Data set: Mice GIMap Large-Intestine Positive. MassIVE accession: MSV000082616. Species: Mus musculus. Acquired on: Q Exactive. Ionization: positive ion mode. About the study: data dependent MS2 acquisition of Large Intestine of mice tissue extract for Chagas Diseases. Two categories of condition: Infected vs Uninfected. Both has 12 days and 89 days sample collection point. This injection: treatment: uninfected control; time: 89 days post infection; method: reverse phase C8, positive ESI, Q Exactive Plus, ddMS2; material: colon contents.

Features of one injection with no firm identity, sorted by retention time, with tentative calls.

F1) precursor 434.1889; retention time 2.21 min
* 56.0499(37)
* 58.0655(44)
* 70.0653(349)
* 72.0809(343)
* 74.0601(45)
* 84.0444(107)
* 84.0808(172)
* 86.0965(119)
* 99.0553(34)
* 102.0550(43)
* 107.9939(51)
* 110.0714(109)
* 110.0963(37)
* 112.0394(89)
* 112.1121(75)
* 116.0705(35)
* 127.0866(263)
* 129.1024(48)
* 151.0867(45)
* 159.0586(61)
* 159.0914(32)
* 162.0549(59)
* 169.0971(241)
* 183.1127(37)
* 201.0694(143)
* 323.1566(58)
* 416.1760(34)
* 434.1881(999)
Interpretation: Low-mass fragments fit 169.0971 C8H13N2O2+, 159.0914 C10H11N2+, 151.0867 C8H11N2O+, 129.1024 C6H13N2O+, 127.0866 C6H11N2O+, 116.0705 C5H10NO2+, 112.1121 C7H14N+, 112.0394 C5H6NO2+, 110.0963 C7H12N+, 110.0714 C5H8N3+, 102.0550 C4H8NO2+, 99.0553 C4H7N2O+, 86.0965 C5H12N+, 84.0808 C5H10N+, 84.0444 C4H6NO+, 74.0601 C3H8NO+, 72.0809 C4H10N+, 70.0653 C4H8N+, 58.0655 C3H8N+, 56.0499 C3H6N+. Ranked ion formulas (unconfirmed): C25H28N3O2S+ (97% of fragment height); C19H29N3NaO7+ (93% of fragment height); C16H28N5O9+ (93% of fragment height). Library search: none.

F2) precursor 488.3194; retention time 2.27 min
* 60.0447(55) (C2H6NO+)
* 60.0559(46)
* 69.0700(82) (C5H9+)
* 70.0652(490) (C4H8N+)
* 72.0808(139) (C4H10N+)
* 74.0601(26)
* 84.0444(43) (C4H6NO+)
* 84.0808(172) (C5H10N+)
* 86.0964(999) (C5H12N+)
* 87.0553(52)
* 88.0393(32)
* 110.0713(57)
* 112.0869(26)
* 115.0867(39)
* 116.0706(95) (C5H10NO2+)
* 128.1071(58) (C7H14NO+)
* 129.1022(67)
* 130.0865(72) (C6H12NO2+)
* 147.1128(74)
* 156.1136(71)
* 158.0923(51)
* 173.1285(290)
* 175.1190(127)
* 201.1236(126)
* 260.1969(50)
* 271.1764(40)
* 452.2399(27)
* 488.3203(745) (precursor)
Interpretation: Tentative composition C25H46NO8+. This spectrum alone may not be enough to confirm it.

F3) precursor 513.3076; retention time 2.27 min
* 58.0654(85) (C3H8N+)
* 70.0652(999) (C4H8N+)
* 72.0809(273) (C4H10N+)
* 84.0444(117) (C4H6NO+)
* 84.0808(626) (C5H10N+)
* 86.0964(251) (C5H12N+)
* 98.0965(143) (C6H12N+)
* 100.0757(212) (C5H10NO+)
* 110.0713(269) (C5H8N3+)
* 112.1121(651) (C7H14N+)
* 113.0709(78) (C5H9N2O+)
* 116.0706(59) (C5H10NO2+)
* 127.0864(51) (C6H11N2O+)
* 129.1023(185) (C6H13N2O+)
* 129.1386(309) (C7H17N2+)
* 130.0865(66) (C6H12NO2+)
* 155.0818(68) (C7H11N2O2+)
* 155.1180(267) (C8H15N2O+)
* 169.1336(122) (C9H17N2O+)
* 171.1492(55) (C9H19N2O+)
* 225.0909(106) (C15H13O2+)
* 244.1657(65) (C11H22N3O3+)
* 251.0704(390) (C16H11O3+)
* 271.0964(69) (C16H15O4+)
* 311.0912(64) (C18H15O5+)
* 368.1487(155) (C21H22NO5+)
* 439.2218(93) (C25H31N2O5+)
* 513.3044(745) (precursor)
Interpretation: Tentative composition C28H41N4O5+. Another ion of the same compound would help confirm this.

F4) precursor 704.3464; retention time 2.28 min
* 56.0498(76) (C3H6N+)
* 69.0701(55) (C5H9+)
* 70.0653(999) (C4H8N+)
* 72.0808(114) (C4H10N+)
* 74.0601(251) (C3H8NO+)
* 84.0444(600) (C4H6NO+)
* 84.0808(140) (C5H10N+)
* 86.0965(505) (C5H12N+)
* 101.0711(65) (C4H9N2O+)
* 110.0712(134) (C5H8N3+)
* 116.0706(60) (C5H10NO2+)
* 126.0550(473) (C6H8NO2+)
* 129.1024(72) (C6H13N2O+)
* 138.0552(113) (C7H8NO2+)
* 141.1022(105) (C7H13N2O+)
* 155.1179(76) (C8H15N2O+)
* 173.0922(452) (C7H13N2O3+)
* 183.1129(58) (C9H15N2O2+)
* 200.1397(153) (C9H18N3O2+)
* 201.1234(74) (C9H17N2O3+)
* 204.0867(117) (C8H14NO5+)
* 211.1074(75) (C10H15N2O3+)
* 228.1344(257) (C10H18N3O3+)
* 270.1452(77) (C12H20N3O4+)
* 274.1400(225) (C11H20N3O5+)
* 329.1821(188) (C14H25N4O5+)
* 431.2139(172)
* 532.2618(158) (C22H38N5O10+)
Interpretation: Ion C29H50N7O13+, likely [M+H]+ of C29H49N7O13; structure open.

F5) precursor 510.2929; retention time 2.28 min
* 55.0546(59) (C4H7+)
* 56.0499(33)
* 70.0653(999) (C4H8N+)
* 72.0809(733) (C4H10N+)
* 74.0601(47) (C3H8NO+)
* 84.0445(62) (C4H6NO+)
* 84.0808(67) (C5H10N+)
* 86.0965(203) (C5H12N+)
* 88.0394(43) (C3H6NO2+)
* 98.0601(128) (C5H8NO+)
* 110.0713(134) (C5H8N3+)
* 116.0706(46) (C5H10NO2+)
* 120.0808(50) (C8H10N+)
* 126.0550(75) (C6H8NO2+)
* 129.1023(37)
* 136.0758(125) (C8H10NO+)
* 173.0565(39)
* 182.0814(56) (C9H12NO3+)
* 183.1493(72) (C10H19N2O+)
* 203.1028(164) (C8H15N2O4+)
* 211.1442(82) (C11H19N2O2+)
* 239.1026(55) (C11H15N2O4+)
* 244.1292(43) (C10H18N3O4+)
* 272.1243(93) (C11H18N3O5+)
* 300.1555(288) (C13H22N3O5+)
* 329.1476(31)
* 397.2081(89) (C18H29N4O6+)
* 510.2950(144) (precursor)
Interpretation: Ion C24H40N5O7+, likely [M+H]+ of C24H39N5O7; structure open. Class: Polypeptides.

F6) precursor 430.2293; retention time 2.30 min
* 56.0498(21)
* 60.0447(63) (C2H6NO+)
* 69.0700(19)
* 70.0652(999) (C4H8N+)
* 71.0685(36)
* 72.0808(149) (C4H10N+)
* 74.0601(20)
* 84.0444(61) (C4H6NO+)
* 84.0808(82) (C5H10N+)
* 86.0964(298) (C5H12N+)
* 110.0713(55) (C5H8N3+)
* 116.0706(31)
* 117.0659(31)
* 120.0809(25)
* 127.0866(107) (C6H11N2O+)
* 129.1023(38)
* 130.0864(24)
* 143.1181(25)
* 145.0608(49) (C5H9N2O3+)
* 147.1128(23)
* 155.0815(61) (C7H11N2O2+)
* 202.0822(34)
* 229.1548(309) (C11H21N2O3+)
* 286.1762(101) (C13H24N3O4+)
* 299.1354(32)
* 384.2245(27)
* 412.2179(25)
* 430.2293(70) (precursor)
Interpretation: Ion C18H32N5O7+, likely [M+H]+ of C18H31N5O7; structure open.

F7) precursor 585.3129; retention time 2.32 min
* 70.0652(999) (C4H8N+)
* 72.0808(143) (C4H10N+)
* 84.0444(71) (C4H6NO+)
* 84.0808(116) (C5H10N+)
* 86.0965(251) (C5H12N+)
* 98.0601(190) (C5H8NO+)
* 110.0713(115) (C5H8N3+)
* 116.0706(97) (C5H10NO2+)
* 126.0551(65) (C6H8NO2+)
* 129.1023(81) (C6H13N2O+)
* 138.0553(35)
* 164.1073(68) (C10H14NO+)
* 187.1077(34)
* 194.1177(116) (C11H16NO2+)
* 212.1282(143) (C11H18NO3+)
* 213.1234(243) (C10H17N2O3+)
* 230.1385(195) (C11H20NO4+)
* 248.1500(33)
* 261.1602(56) (C15H21N2O2+)
* 291.1703(57) (C16H23N2O3+)
* 309.1811(103) (C16H25N2O4+)
* 310.1761(77) (C15H24N3O4+)
* 355.1872(43) (C17H27N2O6+)
* 501.2708(69)
* 531.2819(92) (C27H39N4O7+)
* 549.2927(114) (C27H41N4O8+)
* 567.3026(35)
* 585.3116(44) (precursor)
Interpretation: Ion C27H45N4O10+, likely [M+H]+ of C27H44N4O10; structure open. This scan alone may not settle the call.
Candidates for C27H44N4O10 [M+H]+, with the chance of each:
  CC(C)CC(NCC(=O)C(O)C(O)C(O)CO)C(=O)N1CCCC1C(=O)N1CCCC1C(=O)N1CCCC1C(=O)O (in silico) 0.09
  CCC(C)C(NCC(=O)C(O)C(O)C(O)CO)C(=O)N1CCCC1C(=O)N1CCCC1C(=O)N1CCCC1C(=O)O (in silico) 0.03
  other 0.88

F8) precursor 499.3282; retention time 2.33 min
* 56.0498(47) (C3H6N+)
* 58.0655(110) (C3H8N+)
* 70.0653(801) (C4H8N+)
* 71.0686(50)
* 72.0809(275) (C4H10N+)
* 83.0603(37) (C4H7N2+)
* 84.0445(79) (C4H6NO+)
* 84.0808(546) (C5H10N+)
* 86.0965(273) (C5H12N+)
* 87.0553(36) (C3H7N2O+)
* 88.0394(42) (C3H6NO2+)
* 100.0758(54) (C5H10NO+)
* 107.0492(510) (C7H7O+)
* 110.0714(225) (C5H8N3+)
* 112.1121(862) (C7H14N+)
* 116.0707(58) (C5H10NO2+)
* 120.0809(85) (C8H10N+)
* 127.0865(40) (C6H11N2O+)
* 129.1024(56) (C6H13N2O+)
* 129.1387(265) (C7H17N2+)
* 136.0758(50) (C8H10NO+)
* 149.0601(49) (C9H9O2+)
* 205.1339(75) (C12H17N2O+)
* 206.1177(563) (C12H16NO2+)
* 213.1232(36) (C10H17N2O3+)
* 237.1349(42) (C11H17N4O2+)
* 277.1912(89) (C16H25N2O2+)
* 499.3294(999) (precursor)
Interpretation: [M+H]+ of C28H42N4O4; a weak lead is O=C(CCc1ccccc1O)NCCCNCCCCNCCCNC(=O)CCc1ccccc1O or something close to it. Class: Phenols.
Candidates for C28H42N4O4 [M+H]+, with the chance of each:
  O=C(CCc1ccccc1O)NCCCNCCCCNCCCNC(=O)CCc1ccccc1O 0.17
  NCCCNCCCCN(CCCNC(=O)CCc1ccc(O)cc1)C(=O)CCc1ccc(O)cc1 (in silico) 0.07
  O=C(CCc1ccc(O)cc1)NCCCNCCCCNCCCNC(=O)CCc1ccc(O)cc1 0.04
  other 0.72

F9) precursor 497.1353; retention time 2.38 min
* 58.9953(87) (C2H3S+)
* 70.0652(321) (C4H8N+)
* 72.0808(76) (C4H10N+)
* 76.0216(638) (C2H6NS+)
* 84.0444(309) (C4H6NO+)
* 84.0808(119) (C5H10N+)
* 86.0965(105) (C5H12N+)
* 100.0758(52) (C5H10NO+)
* 110.0714(127) (C5H8N3+)
* 112.1121(91) (C7H14N+)
* 116.0166(54) (C4H6NOS+)
* 120.0445(75) (C7H6NO+)
* 120.0808(67) (C8H10N+)
* 130.0500(999) (C5H8NO3+)
* 136.0757(54) (C8H10NO+)
* 142.0322(89) (C6H8NOS+)
* 148.0393(418) (C8H6NO2+)
* 162.0220(79) (C5H8NO3S+)
* 170.0271(49) (C7H8NO2S+)
* 172.0604(158) (C7H10NO4+)
* 179.0486(140)
* 189.0329(215)
* 226.0952(41)
* 229.0644(62)
* 247.0748(127)
* 275.0698(666)
* 350.1018(134) (C12H20N3O7S+)
* 378.1120(45) (C17H20N3O5S+)
Interpretation: Ion C20H25N4O9S+, likely [M+H]+ of C20H24N4O9S; structure open.
Candidates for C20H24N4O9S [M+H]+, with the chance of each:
  CC(=O)NC(CCC(=O)NC(CSC(=O)c1ccccc1NC=O)C(=O)NCC(=O)O)C(=O)O (in silico) 0.17
  other 0.83

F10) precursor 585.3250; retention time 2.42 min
* 70.0652(999) (C4H8N+)
* 72.0809(83) (C4H10N+)
* 84.0444(65) (C4H6NO+)
* 86.0965(471) (C5H12N+)
* 110.0713(52) (C5H8N3+)
* 116.0707(264) (C5H10NO2+)
* 120.0808(279) (C8H10N+)
* 122.0601(305) (C7H8NO+)
* 126.0550(61) (C6H8NO2+)
* 127.0866(91) (C6H11N2O+)
* 136.0394(80) (C7H6NO2+)
* 138.0550(110) (C7H8NO2+)
* 140.0707(87) (C7H10NO2+)
* 155.0815(226) (C7H11N2O2+)
* 166.0500(226) (C8H8NO3+)
* 169.1337(73) (C9H17N2O+)
* 182.0813(164) (C9H12NO3+)
* 194.1176(68) (C11H16NO2+)
* 226.1188(86) (C10H16N3O3+)
* 251.1392(328) (C13H19N2O3+)
* 261.1236(76) (C14H17N2O3+)
* 263.1393(149) (C14H19N2O3+)
* 279.1341(134) (C14H19N2O4+)
* 295.1653(450) (C15H23N2O4+)
* 323.1603(377) (C16H23N2O5+)
* 357.2133(319)
* 426.2009(107) (C23H28N3O5+)
* 470.2286(157) (C25H32N3O6+)
Interpretation: Ion C26H45N6O9+, likely [M+H]+ of C26H44N6O9; structure open. This scan alone may not settle the call.

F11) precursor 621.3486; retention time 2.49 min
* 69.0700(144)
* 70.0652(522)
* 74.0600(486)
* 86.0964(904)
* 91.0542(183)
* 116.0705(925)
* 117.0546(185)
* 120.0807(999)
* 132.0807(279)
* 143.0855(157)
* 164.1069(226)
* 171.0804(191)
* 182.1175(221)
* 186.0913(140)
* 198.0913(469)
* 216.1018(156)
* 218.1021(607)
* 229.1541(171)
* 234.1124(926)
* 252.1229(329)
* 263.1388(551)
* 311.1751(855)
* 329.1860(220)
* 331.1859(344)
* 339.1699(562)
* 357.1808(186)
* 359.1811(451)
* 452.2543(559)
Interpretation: The ion at 311.1751 would be the monomer if this is a proton-bound dimer. Low-mass fragments fit 164.1069 C10H14NO+, 143.0855 C11H11+, 132.0807 C9H10N+, 120.0807 C8H10N+, 117.0546 C5H9O3+, 116.0705 C5H10NO2+, 91.0542 C7H7+, 86.0964 C5H12N+, 74.0600 C3H8NO+, 70.0652 C4H8N+, 69.0700 C5H9+. Ranked ion formulas (unconfirmed): C31H49N4O9+ (100% of fragment height). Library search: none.

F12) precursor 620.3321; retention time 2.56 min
* 58.0654(26)
* 70.0652(33)
* 72.0808(127) (C4H10N+)
* 84.0807(77) (C5H10N+)
* 86.0964(21)
* 100.0756(59) (C5H10NO+)
* 107.0490(765) (C7H7O+)
* 112.1119(61) (C7H14N+)
* 120.0807(15)
* 121.0646(23)
* 132.0805(15)
* 137.0597(252) (C8H9O2+)
* 149.0596(79) (C9H9O2+)
* 178.0857(16)
* 179.0702(45) (C10H11O3+)
* 205.1335(74) (C12H17N2O+)
* 206.1174(999) (C12H16NO2+)
* 236.1280(28)
* 245.1646(39)
* 250.1071(15)
* 250.1438(72) (C14H20NO3+)
* 277.1909(363) (C16H25N2O2+)
* 307.2014(32)
* 442.2704(19)
* 454.2695(390) (C26H36N3O4+)
* 455.2539(43) (C26H35N2O5+)
* 472.2800(110) (C26H38N3O5+)
* 620.3318(90) (precursor)
Interpretation: Ion C35H46N3O7+, likely [M+H]+ of C35H45N3O7; structure open.
Candidates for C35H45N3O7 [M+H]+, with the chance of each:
  COc1cc(CCC(=O)NCCCCN(CCCNC(=O)CCc2ccc(O)cc2)C(=O)CCc2ccc(O)cc2)ccc1O (in silico) 0.11
  COc1cc(CCC(=O)N(CCCCNC(=O)CCc2ccc(O)cc2)CCCNC(=O)CCc2ccc(O)cc2)ccc1O (in silico) 0.03
  other 0.86

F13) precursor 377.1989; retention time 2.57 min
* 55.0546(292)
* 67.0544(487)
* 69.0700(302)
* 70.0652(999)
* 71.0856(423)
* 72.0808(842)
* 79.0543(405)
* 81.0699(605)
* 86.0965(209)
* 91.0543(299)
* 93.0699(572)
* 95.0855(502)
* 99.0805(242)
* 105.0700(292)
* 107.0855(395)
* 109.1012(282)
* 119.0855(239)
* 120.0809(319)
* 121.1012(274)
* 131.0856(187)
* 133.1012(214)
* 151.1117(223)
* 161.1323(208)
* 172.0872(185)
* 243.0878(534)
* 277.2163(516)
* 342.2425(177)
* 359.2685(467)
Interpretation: Low-mass fragments fit 172.0872 C10H10N3+, 161.1323 C12H17+, 151.1117 C10H15O+, 133.1012 C10H13+, 131.0856 C10H11+, 121.1012 C9H13+, 120.0809 C8H10N+, 119.0855 C9H11+, 109.1012 C8H13+, 107.0855 C8H11+, 105.0700 C8H9+, 99.0805 C6H11O+, 95.0855 C7H11+, 93.0699 C7H9+, 91.0543 C7H7+, 86.0965 C5H12N+, 81.0699 C6H9+, 79.0543 C6H7+, 72.0808 C4H10N+, 71.0856 C5H11+, 70.0652 C4H8N+, 69.0700 C5H9+, 67.0544 C5H7+, 55.0546 C4H7+. Ranked ion formulas (unconfirmed): C20H30N2O3P+ (89% of fragment height); C21H30ClN2O2+ (89% of fragment height). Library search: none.

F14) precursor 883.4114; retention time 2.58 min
* 70.0652(56) (C4H8N+)
* 72.0808(206) (C4H10N+)
* 137.0598(458) (C8H9O2+)
* 179.0707(38)
* 201.0542(277) (C12H9O3+)
* 220.0516(43)
* 235.0753(141) (C16H11O2+)
* 237.0911(33)
* 248.0469(44)
* 250.1439(72) (C14H20NO3+)
* 256.0604(319) (C14H10NO4+)
* 263.0703(236) (C17H11O3+)
* 265.0497(38)
* 265.0856(52) (C17H13O3+)
* 267.1703(58) (C14H23N2O3+)
* 280.0731(91) (C18H11NNaO+)
* 291.0652(270)
* 298.1074(125) (C17H16NO4+)
* 308.0675(51)
* 313.1068(41)
* 315.1341(92) (C17H19N2O4+)
* 323.0912(999)
* 351.0861(40)
* 422.1597(158) (C24H24NO6+)
* 439.1861(173) (C24H27N2O6+)
* 493.1969(117)
* 589.2540(158)
* 617.2487(574)
Interpretation: Tentative composition C46H60N4NaO12+. Another ion of the same compound would help confirm this.

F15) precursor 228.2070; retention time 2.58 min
* 55.0546(89) (C4H7+)
* 57.0702(145) (C4H9+)
* 67.0543(68) (C5H7+)
* 69.0699(72) (C5H9+)
* 70.0653(145) (C4H8N+)
* 72.0809(999) (C4H10N+)
* 81.0698(74) (C6H9+)
* 84.0442(60) (C4H6NO+)
* 84.0809(127) (C5H10N+)
* 86.0965(114) (C5H12N+)
* 91.0542(65) (C7H7+)
* 93.0697(82) (C7H9+)
* 94.0731(58)
* 95.0853(73) (C7H11+)
* 124.0757(147) (C7H10NO+)
* 156.1382(283) (C9H18NO+)
* 167.0711(126)
* 168.0737(442)
* 178.0574(74)
* 182.0608(124)
* 182.0951(102)
* 182.1166(178)
* 183.1134(67)
* 183.1494(472) (C10H19N2O+)
* 192.1007(85)
* 194.0600(73)
* 199.0627(56)
* 210.1113(145)
Interpretation: Ion formula C12H26N3O+; adduct and structure open. This scan alone may not settle the call.

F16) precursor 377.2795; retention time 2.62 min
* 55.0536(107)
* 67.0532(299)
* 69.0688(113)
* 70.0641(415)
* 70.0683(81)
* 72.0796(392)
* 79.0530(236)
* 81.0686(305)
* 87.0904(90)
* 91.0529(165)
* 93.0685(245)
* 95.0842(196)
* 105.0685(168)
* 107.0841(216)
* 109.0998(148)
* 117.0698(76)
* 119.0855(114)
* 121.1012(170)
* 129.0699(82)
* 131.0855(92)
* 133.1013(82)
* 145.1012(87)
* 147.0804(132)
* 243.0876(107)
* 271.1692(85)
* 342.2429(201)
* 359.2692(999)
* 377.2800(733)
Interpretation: Ion formula C22H37N2O3+; adduct and structure open. This scan alone may not settle the call.

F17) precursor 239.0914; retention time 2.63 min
* 67.0544(36)
* 69.0700(22)
* 79.0542(22)
* 81.0699(37)
* 91.0542(336) (C7H7+)
* 93.0701(21)
* 95.0855(35)
* 105.0698(21)
* 107.0855(21)
* 118.0415(22)
* 119.0492(432) (C8H7O+)
* 119.0855(24)
* 121.1013(18)
* 123.0441(37)
* 123.0804(19)
* 132.0207(26)
* 134.0964(28)
* 147.0441(376) (C9H7O2+)
* 149.0233(34)
* 157.0397(29)
* 164.0466(26)
* 175.0390(595) (C10H7O3+)
* 179.0703(38)
* 192.0418(80)
* 197.0811(24)
* 203.1067(29)
* 207.0653(999) (C11H11O4+)
* 221.1535(31)
Interpretation: [M+H]+ of C12H14O5; best candidate, uncertain: Methyl sinapate, COC(=O)C=Cc1cc(OC)c(O)c(OC)c1. Class: Cinnamic acids and derivatives.
Candidates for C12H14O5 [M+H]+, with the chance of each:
  Methyl sinapate, COC(=O)C=Cc1cc(OC)c(O)c(OC)c1 0.68
  methyl 5-hydroxy-4-methoxy-2-(1-methoxyethenyl)benzoate, C=C(OC)c1cc(OC)c(O)cc1C(=O)OC 0.09
  other 0.23

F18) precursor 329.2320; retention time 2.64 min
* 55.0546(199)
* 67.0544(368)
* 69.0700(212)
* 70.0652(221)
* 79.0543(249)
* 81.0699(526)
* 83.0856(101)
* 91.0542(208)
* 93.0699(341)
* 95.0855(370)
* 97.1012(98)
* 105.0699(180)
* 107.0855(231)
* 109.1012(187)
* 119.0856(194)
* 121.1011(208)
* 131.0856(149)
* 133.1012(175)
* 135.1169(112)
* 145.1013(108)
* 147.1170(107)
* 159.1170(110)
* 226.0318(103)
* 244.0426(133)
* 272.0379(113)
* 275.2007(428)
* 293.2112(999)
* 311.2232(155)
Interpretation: Mass differences fit 2 H2O to 293.2112, 3 H2O to 275.2007. Low-mass fragments fit 135.1169 C10H15+, 121.1011 C9H13+, 119.0856 C9H11+, 109.1012 C8H13+, 107.0855 C8H11+, 105.0699 C8H9+, 97.1012 C7H13+, 95.0855 C7H11+, 93.0699 C7H9+, 91.0542 C7H7+, 83.0856 C6H11+, 81.0699 C6H9+, 79.0543 C6H7+, 70.0652 C4H8N+, 69.0700 C5H9+, 67.0544 C5H7+, 55.0546 C4H7+. No confident formula. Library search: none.

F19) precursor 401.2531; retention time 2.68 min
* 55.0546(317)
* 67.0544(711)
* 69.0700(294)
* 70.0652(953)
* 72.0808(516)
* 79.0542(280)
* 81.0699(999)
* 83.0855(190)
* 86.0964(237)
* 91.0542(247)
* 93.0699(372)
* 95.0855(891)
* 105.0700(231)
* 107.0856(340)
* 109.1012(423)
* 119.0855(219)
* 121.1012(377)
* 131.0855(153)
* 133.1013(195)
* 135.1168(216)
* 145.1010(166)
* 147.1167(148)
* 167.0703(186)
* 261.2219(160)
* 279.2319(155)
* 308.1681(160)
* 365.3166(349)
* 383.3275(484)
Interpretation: Low-mass fragments fit 147.1167 C11H15+, 145.1010 C11H13+, 135.1168 C10H15+, 133.1013 C10H13+, 131.0855 C10H11+, 121.1012 C9H13+, 119.0855 C9H11+, 109.1012 C8H13+, 107.0856 C8H11+, 105.0700 C8H9+, 95.0855 C7H11+, 93.0699 C7H9+, 91.0542 C7H7+, 86.0964 C5H12N+, 83.0855 C6H11+, 81.0699 C6H9+, 79.0542 C6H7+, 72.0808 C4H10N+, 70.0652 C4H8N+, 69.0700 C5H9+, 67.0544 C5H7+, 55.0546 C4H7+. No confident formula. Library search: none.
